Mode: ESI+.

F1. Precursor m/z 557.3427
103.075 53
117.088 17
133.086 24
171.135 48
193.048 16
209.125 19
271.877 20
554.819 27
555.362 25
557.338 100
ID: Unassigned. Retention time: 307 s.

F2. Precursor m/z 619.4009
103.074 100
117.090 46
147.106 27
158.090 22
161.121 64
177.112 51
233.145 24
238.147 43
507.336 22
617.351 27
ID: Unassigned. Retention time: 317 s.

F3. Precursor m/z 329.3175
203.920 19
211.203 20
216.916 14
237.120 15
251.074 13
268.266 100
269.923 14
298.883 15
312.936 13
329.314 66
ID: The ion is C19H41N2O2+. This scan alone may not settle the call. Retention time: 317 s.

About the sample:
Organism: Homo sapiens
Mass spectrometer: maXis
Sample: method: C18 reverse phase, ESI positive, maXis; extract: ethanol-water 1:1; material: facial skin swab; clinical group: healthy
Data set: Shiseido skin samples
